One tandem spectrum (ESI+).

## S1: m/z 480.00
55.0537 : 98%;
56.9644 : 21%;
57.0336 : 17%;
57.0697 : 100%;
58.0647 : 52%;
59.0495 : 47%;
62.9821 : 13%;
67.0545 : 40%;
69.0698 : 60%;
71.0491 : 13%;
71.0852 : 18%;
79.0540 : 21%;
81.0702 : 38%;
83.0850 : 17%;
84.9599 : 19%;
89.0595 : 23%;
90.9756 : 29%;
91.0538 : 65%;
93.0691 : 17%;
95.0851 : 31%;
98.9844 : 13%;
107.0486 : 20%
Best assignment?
By mass alone: 89.0595 C4H9O2+, 81.0702 C6H9+, 79.0540 C6H7+, 71.0852 C5H11+, 71.0491 C4H7O+, 69.0698 C5H9+, 67.0545 C5H7+, 59.0495 C3H7O+, 57.0697 C4H9+, 57.0336 C3H5O+. No confident formula. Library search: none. RT = 11.7 min

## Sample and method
Species named by the depositors: Water
Preparation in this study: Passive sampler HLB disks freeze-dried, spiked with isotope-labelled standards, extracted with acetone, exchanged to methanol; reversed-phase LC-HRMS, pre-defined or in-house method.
Material: drinking water passive sampler extract
Method: in-house method, reversed-phase LC-HRMS
